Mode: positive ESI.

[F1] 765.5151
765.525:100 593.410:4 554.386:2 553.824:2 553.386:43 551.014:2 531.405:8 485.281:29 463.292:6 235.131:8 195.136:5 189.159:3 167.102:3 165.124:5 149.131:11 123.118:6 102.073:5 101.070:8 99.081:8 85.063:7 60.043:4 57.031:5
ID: Low-mass fragments fit 101.070 C4H9N2O+, 99.081 C6H11O+. RT = 729 s

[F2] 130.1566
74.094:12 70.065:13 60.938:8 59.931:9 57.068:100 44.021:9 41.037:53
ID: Losses from the precursor: C4H8 to 74.094. RT = 803 s

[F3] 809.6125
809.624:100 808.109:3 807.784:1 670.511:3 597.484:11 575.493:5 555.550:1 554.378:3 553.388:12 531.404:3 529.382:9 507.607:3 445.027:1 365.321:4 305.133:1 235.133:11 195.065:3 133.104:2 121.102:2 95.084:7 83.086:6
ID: Low-mass fragments fit 121.102 C9H13+, 83.086 C6H11+. RT = 736 s

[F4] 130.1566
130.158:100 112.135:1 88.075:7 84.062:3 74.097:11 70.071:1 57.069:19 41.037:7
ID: No annotation. RT = 803 s

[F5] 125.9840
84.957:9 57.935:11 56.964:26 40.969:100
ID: Likely inorganic or metal-containing ion. RT = 804 s

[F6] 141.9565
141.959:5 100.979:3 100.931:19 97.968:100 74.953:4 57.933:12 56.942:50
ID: Likely inorganic or metal-containing ion. RT = 805 s

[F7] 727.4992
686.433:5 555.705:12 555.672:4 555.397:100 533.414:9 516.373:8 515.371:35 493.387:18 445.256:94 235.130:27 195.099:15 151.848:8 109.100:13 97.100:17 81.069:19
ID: Low-mass fragments fit 97.100 C7H13+, 81.069 C6H9+. RT = 754 s

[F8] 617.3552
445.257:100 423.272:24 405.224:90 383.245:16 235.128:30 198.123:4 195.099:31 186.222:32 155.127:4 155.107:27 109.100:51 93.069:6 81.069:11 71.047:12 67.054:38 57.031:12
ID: Low-mass fragments fit 81.069 C6H9+, 67.054 C5H7+. RT = 741 s

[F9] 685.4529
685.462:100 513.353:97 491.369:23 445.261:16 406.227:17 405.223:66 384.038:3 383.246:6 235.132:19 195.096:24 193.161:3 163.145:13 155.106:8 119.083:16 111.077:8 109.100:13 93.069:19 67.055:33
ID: Low-mass fragments fit 93.069 C7H9+, 67.055 C5H7+. RT = 738 s

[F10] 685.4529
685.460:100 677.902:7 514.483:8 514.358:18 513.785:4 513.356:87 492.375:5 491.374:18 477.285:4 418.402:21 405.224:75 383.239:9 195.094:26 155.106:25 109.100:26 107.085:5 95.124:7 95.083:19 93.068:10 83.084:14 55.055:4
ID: Low-mass fragments fit 107.085 C8H11+, 55.055 C4H7+. RT = 751 s

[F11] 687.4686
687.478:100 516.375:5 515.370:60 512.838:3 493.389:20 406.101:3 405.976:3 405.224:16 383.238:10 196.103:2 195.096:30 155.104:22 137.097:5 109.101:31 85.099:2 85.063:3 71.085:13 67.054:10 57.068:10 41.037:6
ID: Low-mass fragments fit 137.097 C9H13O+, 109.101 C8H13+, 71.085 C5H11+, 67.054 C5H7+. RT = 768 s

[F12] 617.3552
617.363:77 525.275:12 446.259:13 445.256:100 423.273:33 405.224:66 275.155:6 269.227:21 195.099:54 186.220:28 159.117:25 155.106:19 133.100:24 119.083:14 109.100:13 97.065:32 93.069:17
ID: Low-mass fragments fit 159.117 C12H15+, 97.065 C6H9O+. RT = 733 s

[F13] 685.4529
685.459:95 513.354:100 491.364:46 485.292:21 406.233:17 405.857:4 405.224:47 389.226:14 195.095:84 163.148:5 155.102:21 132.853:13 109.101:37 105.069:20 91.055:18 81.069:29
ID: Low-mass fragments fit 163.148 C12H19+, 109.101 C8H13+, 105.069 C8H9+, 91.055 C7H7+, 81.069 C6H9+. RT = 754 s

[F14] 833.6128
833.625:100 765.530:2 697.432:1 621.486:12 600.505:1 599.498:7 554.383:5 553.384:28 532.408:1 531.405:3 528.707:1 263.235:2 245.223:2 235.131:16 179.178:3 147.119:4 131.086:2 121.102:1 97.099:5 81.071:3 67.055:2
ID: Low-mass fragments fit 131.086 C10H11+, 121.102 C9H13+, 67.055 C5H7+. RT = 729 s

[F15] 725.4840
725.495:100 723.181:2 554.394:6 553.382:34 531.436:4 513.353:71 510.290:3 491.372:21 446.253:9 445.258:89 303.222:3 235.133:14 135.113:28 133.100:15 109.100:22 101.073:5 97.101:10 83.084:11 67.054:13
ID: Low-mass fragments fit 109.100 C8H13+, 97.101 C7H13+, 67.054 C5H7+. Tentative formulas, best first: C39H70N2O8P+, score 0.10. RT = 732 s

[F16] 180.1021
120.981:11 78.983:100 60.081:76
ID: Ion formula probably C10H14NO2+. This scan alone may not settle the call. RT = 805 s

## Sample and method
Organism: Penicillium atrosanguineum
Instrument: 6545 Q-TOF LC/MS
Preparation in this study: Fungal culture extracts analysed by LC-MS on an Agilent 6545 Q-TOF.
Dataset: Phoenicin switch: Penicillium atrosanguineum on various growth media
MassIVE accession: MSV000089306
